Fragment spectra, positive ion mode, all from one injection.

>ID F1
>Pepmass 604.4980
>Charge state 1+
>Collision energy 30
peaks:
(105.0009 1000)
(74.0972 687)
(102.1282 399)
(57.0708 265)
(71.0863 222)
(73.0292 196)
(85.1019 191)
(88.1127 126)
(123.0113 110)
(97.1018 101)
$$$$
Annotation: Best ion formula, uncertain: C34H70NO5S+. Elutes at 16.2 min.
Fragment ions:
  57.0708 C4H9+
  71.0863 C5H11+
  73.0292 C3H5O2+
  85.1019 C6H13+
  97.1018 C7H13+
  105.0009 C3H5O2S+
  123.0113 C3H7O3S+

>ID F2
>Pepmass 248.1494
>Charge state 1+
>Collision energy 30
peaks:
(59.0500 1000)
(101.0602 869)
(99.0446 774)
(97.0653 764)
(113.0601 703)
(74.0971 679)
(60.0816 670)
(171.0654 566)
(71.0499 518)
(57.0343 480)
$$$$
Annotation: Best ion formula, uncertain: C11H22NO5+. Elutes at 16.1 min.
Fragment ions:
  57.0343 C3H5O+
  59.0500 C3H7O+
  71.0499 C4H7O+
  97.0653 C6H9O+
  99.0446 C5H7O2+
  101.0602 C5H9O2+
  113.0601 C6H9O2+
  171.0654 C8H11O4+ loss of C3H11NO

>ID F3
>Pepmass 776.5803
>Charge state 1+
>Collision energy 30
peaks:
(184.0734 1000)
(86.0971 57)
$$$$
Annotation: Ion C42H83NO9P+, likely [M+H]+ of C42H82NO9P; structure open. Class: Glycerophospholipids. Elutes at 16.3 min.
Fragment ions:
  86.0971 C5H12N+
  184.0734 C5H15NO4P+

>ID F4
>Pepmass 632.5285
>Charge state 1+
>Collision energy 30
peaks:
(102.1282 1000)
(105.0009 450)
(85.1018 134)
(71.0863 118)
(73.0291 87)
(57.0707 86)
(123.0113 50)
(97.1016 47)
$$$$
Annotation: Small ions: 102.1282 C6H16N+, 85.1018 C6H13+, 73.0291 C3H5O2+, 71.0863 C5H11+. Ranked ion formulas (unconfirmed): C36H74NO5S+ (91% of fragment height). Elutes at 16.1 min.

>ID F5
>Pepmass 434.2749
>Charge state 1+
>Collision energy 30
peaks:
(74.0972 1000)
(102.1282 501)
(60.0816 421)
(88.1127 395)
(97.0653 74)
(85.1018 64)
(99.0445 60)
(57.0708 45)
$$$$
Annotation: Ranked ion formulas (unconfirmed): C21H40NO8+ (94% of fragment height). Under C21H40NO8+: peaks explained: 99.0445 C5H7O2+, 97.0653 C6H9O+, 85.1018 C6H13+, 57.0708 C4H9+. Elutes at 16.1 min.

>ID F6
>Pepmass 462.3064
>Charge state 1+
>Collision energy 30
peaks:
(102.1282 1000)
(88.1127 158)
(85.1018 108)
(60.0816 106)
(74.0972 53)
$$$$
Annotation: Small ions: 102.1282 C6H16N+, 88.1127 C5H14N+, 85.1018 C6H13+, 74.0972 C4H12N+. Ranked ion formulas (unconfirmed): C23H44NO8+ (87% of fragment height). Elutes at 16.3 min.

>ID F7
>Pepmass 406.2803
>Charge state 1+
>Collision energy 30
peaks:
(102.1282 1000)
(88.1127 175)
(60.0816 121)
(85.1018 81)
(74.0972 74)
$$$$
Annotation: Best ion formula, uncertain: C20H40NO7+. Another ion of the same compound would help confirm this. Elutes at 16.5 min.
Fragment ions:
  60.0816 C3H10N+
  74.0972 C4H12N+
  85.1018 C6H13+
  88.1127 C5H14N+
  102.1282 C6H16N+

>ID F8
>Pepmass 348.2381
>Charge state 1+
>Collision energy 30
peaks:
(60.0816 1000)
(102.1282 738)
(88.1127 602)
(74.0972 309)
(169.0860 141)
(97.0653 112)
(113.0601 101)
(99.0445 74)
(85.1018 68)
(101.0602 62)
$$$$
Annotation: Best ion formula, uncertain: C17H34NO6+. The spectrum may be mixed. Elutes at 16.1 min.
Fragment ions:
  85.1018 C6H13+
  97.0653 C6H9O+
  99.0445 C5H7O2+
  101.0602 C5H9O2+
  113.0601 C6H9O2+
  169.0860 C9H13O3+

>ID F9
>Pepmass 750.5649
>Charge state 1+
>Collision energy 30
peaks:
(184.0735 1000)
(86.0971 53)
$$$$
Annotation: Ion C40H81NO9P+, likely [M+H]+ of C40H80NO9P; structure open. Elutes at 16.1 min.
Fragment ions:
  86.0971 C5H12N+
  184.0735 C5H15NO4P+

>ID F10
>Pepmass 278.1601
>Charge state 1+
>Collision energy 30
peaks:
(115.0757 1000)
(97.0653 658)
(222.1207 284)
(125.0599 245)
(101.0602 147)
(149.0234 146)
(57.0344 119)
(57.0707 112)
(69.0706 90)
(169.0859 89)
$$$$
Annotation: Ion C12H24NO6+, likely [M+NH4]+ of C12H20O6; structure open. Elutes at 16.3 min.
Fragment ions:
  57.0344 C3H5O+
  57.0707 C4H9+
  69.0706 C5H9+
  97.0653 C6H9O+
  101.0602 C5H9O2+
  115.0757 C6H11O2+
  125.0599 C7H9O2+
  149.0234 C8H5O3+
  169.0859 C9H13O3+

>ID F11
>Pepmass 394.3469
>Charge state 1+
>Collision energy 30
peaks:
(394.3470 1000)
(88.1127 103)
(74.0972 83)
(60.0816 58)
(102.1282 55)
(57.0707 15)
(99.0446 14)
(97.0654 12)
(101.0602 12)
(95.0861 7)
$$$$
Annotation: Small ions: 102.1282 C6H16N+, 101.0602 C5H9O2+, 99.0446 C5H7O2+, 97.0654 C6H9O+, 95.0861 C7H11+, 88.1127 C5H14N+, 74.0972 C4H12N+, 57.0707 C4H9+. Elutes at 16.2 min.

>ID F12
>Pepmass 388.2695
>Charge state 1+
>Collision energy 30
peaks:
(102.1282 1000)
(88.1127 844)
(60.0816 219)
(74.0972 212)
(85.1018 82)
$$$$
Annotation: Best ion formula, uncertain: C20H38NO6+. Elutes at 16.3 min.
Fragment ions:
  85.1018 C6H13+

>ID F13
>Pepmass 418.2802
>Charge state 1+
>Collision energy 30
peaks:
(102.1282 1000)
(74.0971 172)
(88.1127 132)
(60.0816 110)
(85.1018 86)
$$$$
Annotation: Best ion formula, uncertain: C21H40NO7+. This spectrum alone may not be enough to confirm it. Elutes at 16.4 min.
Fragment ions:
  85.1018 C6H13+

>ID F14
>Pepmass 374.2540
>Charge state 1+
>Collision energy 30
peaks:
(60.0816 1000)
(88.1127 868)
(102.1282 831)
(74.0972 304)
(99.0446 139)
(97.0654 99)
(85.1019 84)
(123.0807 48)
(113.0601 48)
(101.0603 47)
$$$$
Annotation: Best ion formula, uncertain: C19H36NO6+. Elutes at 16.1 min.
Fragment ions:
  60.0816 C3H10N+
  74.0972 C4H12N+
  85.1019 C6H13+
  88.1127 C5H14N+
  97.0654 C6H9O+
  99.0446 C5H7O2+
  101.0603 C5H9O2+
  102.1282 C6H16N+
  113.0601 C6H9O2+
  123.0807 C8H11O+

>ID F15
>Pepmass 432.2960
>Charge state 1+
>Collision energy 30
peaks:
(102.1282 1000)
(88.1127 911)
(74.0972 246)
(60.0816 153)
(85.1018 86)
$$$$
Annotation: Best ion formula, uncertain: C22H42NO7+. Elutes at 16.2 min.
Fragment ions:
  85.1018 C6H13+

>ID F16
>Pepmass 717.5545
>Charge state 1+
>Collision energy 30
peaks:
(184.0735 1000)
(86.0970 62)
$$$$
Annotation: Ion C39H78N2O7P+, likely [M+H]+ of C39H77N2O7P; structure open. Elutes at 16.2 min.
Fragment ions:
  86.0970 C5H12N+
  184.0735 C5H15NO4P+

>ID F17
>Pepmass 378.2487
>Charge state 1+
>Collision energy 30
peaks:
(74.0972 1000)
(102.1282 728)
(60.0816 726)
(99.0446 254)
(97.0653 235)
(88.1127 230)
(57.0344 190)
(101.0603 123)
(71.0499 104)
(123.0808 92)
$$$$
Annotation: Best ion formula, uncertain: C18H36NO7+. The spectrum may be mixed. Elutes at 16.4 min.
Fragment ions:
  57.0344 C3H5O+
  71.0499 C4H7O+
  97.0653 C6H9O+
  99.0446 C5H7O2+
  101.0603 C5H9O2+
  123.0808 C8H11O+

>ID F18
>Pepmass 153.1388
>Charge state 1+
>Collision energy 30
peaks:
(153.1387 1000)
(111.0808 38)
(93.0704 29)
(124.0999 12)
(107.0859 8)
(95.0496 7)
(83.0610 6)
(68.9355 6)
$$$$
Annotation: Best ion formula, uncertain: C9H17N2+. Elutes at 16.1 min.
Fragment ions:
  83.0610 C4H7N2+ loss of C5H10
  93.0704 C7H9+ loss of C2H8N2
  107.0859 C8H11+ loss of CH6N2
  153.1387 precursor

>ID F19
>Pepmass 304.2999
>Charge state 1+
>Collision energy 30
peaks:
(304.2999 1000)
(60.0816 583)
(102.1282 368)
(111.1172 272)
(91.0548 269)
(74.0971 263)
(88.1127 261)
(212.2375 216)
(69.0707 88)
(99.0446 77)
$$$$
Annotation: [M]+ of C21H38N; probably Benzododecinium, CCCCCCCCCCCC[N+](C)(C)Cc1ccccc1 or a near isomer. Elutes at 16.3 min.
Possible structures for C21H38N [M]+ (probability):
  35% Benzododecinium, CCCCCCCCCCCC[N+](C)(C)Cc1ccccc1
  65% not listed
Fragment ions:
  60.0816 C3H10N+
  69.0707 C5H9+
  74.0971 C4H12N+
  88.1127 C5H14N+
  91.0548 C7H7+
  102.1282 C6H16N+
  111.1172 C8H15+
  212.2375 C14H30N+ loss of C7H8
  304.2999 precursor

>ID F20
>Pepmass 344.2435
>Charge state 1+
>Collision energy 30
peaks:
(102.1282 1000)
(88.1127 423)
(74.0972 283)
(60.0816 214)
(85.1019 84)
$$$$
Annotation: Best ion formula, uncertain: C18H34NO5+. Elutes at 16.4 min.
Fragment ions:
  60.0816 C3H10N+
  74.0972 C4H12N+
  85.1019 C6H13+
  88.1127 C5H14N+
  102.1282 C6H16N+

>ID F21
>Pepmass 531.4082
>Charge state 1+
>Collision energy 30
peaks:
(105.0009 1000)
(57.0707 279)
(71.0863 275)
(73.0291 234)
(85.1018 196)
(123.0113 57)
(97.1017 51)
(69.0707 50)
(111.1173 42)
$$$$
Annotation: [M+H]+ of C30H58O5S; probably CCCCCCCCCCCCOC(=O)CCSCCC(=O)OCCCCCCC(O)CCCCC or a near isomer. Class: Carboxylic acids and derivatives. Elutes at 16.1 min.
Possible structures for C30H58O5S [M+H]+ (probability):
  30% Didodecyl 3,3'-sulphinylbispropionate, CCCCCCCCCCCCOC(=O)CC[S+]([O-])CCC(=O)OCCCCCCCCCCCC
  5% CCCCCCCCCCCCOC(=O)CCSCCC(=O)OCCCCCCC(O)CCCCC
  4% CCCCCCCCCCCCOC(=O)CCSCC(O)C(=O)OCCCCCCCCCCCC
  3% CC(C)CCCCCCCCCOC(=O)CC[S+]([O-])CCC(=O)OCCCCCCCCCC(C)C (in silico)
  3% CCCCCCCCCCCCOC(=O)CCSCCC(=O)OCCCCCCCCCCCCO (in silico)
  55% not listed
Fragment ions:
  57.0707 C4H9+
  69.0707 C5H9+
  71.0863 C5H11+
  73.0291 C3H5O2+
  85.1018 C6H13+
  97.1017 C7H13+
  105.0009 C3H5O2S+
  111.1173 C8H15+
  123.0113 C3H7O3S+

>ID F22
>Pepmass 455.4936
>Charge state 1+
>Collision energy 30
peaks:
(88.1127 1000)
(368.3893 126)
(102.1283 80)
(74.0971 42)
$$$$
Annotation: Tentatively N-pentyltetracosanamide, CCCCCCCCCCCCCCCCCCCCCCCC(=O)NCCCCC or a related isomer (C29H59NO, [M+NH4]+). Elutes at 16.4 min.
Possible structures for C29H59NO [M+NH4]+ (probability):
  65% N-pentyltetracosanamide, CCCCCCCCCCCCCCCCCCCCCCCC(=O)NCCCCC
  35% not listed
Fragment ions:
  74.0971 C4H12N+
  88.1127 C5H14N+
  102.1283 C6H16N+
  368.3893 C24H50NO+ loss of C5H13N

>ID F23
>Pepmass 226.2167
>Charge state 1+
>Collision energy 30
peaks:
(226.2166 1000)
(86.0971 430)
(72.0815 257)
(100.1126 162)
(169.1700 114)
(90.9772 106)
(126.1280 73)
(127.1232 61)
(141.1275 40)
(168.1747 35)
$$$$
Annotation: Ion C14H28NO+, likely [M+H]+ of C14H27NO; structure open. Elutes at 16.3 min.
Fragment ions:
  72.0815 C4H10N+
  86.0971 C5H12N+
  100.1126 C6H14N+
  126.1280 C8H16N+
  141.1275 C9H17O+ loss of C5H11N
  168.1747 C11H22N+ loss of C3H6O
  226.2166 precursor

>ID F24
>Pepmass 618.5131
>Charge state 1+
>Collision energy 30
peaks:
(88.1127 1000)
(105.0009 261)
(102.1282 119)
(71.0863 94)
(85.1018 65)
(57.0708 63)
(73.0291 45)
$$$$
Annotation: Small ions: 102.1282 C6H16N+, 88.1127 C5H14N+, 85.1018 C6H13+, 71.0863 C5H11+. Ranked ion formulas (unconfirmed): C35H72NO5S+ (89% of fragment height). Elutes at 16.2 min.

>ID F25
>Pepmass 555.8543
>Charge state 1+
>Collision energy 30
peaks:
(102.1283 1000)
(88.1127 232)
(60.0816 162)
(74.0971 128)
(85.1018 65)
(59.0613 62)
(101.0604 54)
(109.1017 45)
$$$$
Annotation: Small ions: 102.1283 C6H16N+, 101.0604 C5H9O2+, 88.1127 C5H14N+, 85.1018 C6H13+, 74.0971 C4H12N+. Elutes at 16.4 min.

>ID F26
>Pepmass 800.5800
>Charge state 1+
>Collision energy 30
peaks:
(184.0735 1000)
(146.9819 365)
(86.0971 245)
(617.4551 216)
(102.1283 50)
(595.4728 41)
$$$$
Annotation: Ion C44H83NO9P+, likely [M+H]+ of C44H82NO9P; structure open. Elutes at 16.1 min.
Fragment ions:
  86.0971 C5H12N+
  102.1283 C6H16N+
  184.0735 C5H15NO4P+
  617.4551 C34H66O7P+

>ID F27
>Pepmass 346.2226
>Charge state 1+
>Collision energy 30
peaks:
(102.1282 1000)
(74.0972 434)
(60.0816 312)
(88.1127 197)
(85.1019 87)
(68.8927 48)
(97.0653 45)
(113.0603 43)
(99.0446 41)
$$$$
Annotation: Best ion formula, uncertain: C17H32NO6+. Elutes at 16.3 min.
Fragment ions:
  85.1019 C6H13+
  97.0653 C6H9O+
  99.0446 C5H7O2+
  113.0603 C6H9O2+

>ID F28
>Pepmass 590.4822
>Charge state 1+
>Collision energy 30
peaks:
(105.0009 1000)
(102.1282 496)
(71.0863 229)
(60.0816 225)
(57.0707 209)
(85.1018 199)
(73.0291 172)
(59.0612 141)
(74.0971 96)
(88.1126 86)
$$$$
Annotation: Small ions: 102.1282 C6H16N+, 88.1126 C5H14N+, 85.1018 C6H13+, 74.0971 C4H12N+, 73.0291 C3H5O2+, 71.0863 C5H11+, 60.0816 C3H10N+. Ranked ion formulas (unconfirmed): C33H68NO5S+ (81% of fragment height). Elutes at 16.2 min.

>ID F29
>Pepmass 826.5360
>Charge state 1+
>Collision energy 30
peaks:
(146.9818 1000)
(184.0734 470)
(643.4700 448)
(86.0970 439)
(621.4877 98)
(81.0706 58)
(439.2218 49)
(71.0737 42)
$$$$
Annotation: Ion C46H78NNaO8P+, likely [M+Na]+ of C46H78NO8P; structure open. Elutes at 16.0 min.
Fragment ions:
  81.0706 C6H9+
  86.0970 C5H12N+
  146.9818 C2H5NaO4P+
  439.2218 C21H37NaO6P+

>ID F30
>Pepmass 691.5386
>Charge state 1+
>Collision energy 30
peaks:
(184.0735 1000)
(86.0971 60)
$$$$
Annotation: Ion C37H76N2O7P+, likely [M+H]+ of C37H75N2O7P; structure open. Elutes at 16.1 min.
Fragment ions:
  86.0971 C5H12N+
  184.0735 C5H15NO4P+

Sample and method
Sample origin: Homo sapiens
Acquired on: Thermo Q Exactive Orbitrap
Study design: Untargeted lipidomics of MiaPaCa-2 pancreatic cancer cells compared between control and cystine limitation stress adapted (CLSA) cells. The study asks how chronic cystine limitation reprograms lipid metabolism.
Strain: MiaPaCa-2
Material: pancreatic cancer cells
Extract: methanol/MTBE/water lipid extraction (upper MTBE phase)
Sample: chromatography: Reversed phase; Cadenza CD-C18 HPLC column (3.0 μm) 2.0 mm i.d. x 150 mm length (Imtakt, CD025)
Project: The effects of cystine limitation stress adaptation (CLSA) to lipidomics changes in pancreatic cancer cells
